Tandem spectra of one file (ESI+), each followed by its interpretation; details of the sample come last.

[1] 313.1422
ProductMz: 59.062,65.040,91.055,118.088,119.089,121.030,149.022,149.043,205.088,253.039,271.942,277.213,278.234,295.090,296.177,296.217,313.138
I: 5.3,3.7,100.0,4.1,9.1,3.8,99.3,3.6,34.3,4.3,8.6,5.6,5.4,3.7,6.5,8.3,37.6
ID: Ion formula probably C19H21O4+. This spectrum alone may not be enough to confirm it. Confidence 0.58. Retention 1163 s.
Peak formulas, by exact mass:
- m/z 91.055 C7H7+
- m/z 149.022 C8H5O3+ (loss of C11H16O)
- m/z 205.088 C12H13O3+ (loss of C7H8O)
Ranked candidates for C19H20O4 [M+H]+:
- Benzyl butyl phthalate, CCCCOC(=O)c1ccccc1C(=O)OCc1ccccc1: 0.48
- none of these: 0.52

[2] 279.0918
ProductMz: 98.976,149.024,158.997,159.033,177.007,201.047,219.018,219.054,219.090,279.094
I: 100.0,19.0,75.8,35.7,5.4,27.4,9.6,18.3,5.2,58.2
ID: Ion formula C18H16OP+; adduct and structure open. Some main peaks are unassigned, so the spectrum may be mixed. Retention 1168 s.

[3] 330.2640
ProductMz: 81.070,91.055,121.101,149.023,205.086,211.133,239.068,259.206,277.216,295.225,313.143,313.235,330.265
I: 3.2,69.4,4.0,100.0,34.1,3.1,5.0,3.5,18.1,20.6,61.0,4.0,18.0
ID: Ion formula C18H36NO4+; adduct and structure open. Retention 1171 s.

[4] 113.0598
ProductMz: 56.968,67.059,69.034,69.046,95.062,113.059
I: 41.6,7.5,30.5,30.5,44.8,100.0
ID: Ion formula probably C6H9O2+. Retention 1178 s.

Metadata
Source: Mus musculus
Genotype: wild type
Strain: BKS (C57BLKS/J)
Method: QTOF positive mode
Material: sciatic nerve
Time: 36 weeks of age
Treatment: control diet
Project: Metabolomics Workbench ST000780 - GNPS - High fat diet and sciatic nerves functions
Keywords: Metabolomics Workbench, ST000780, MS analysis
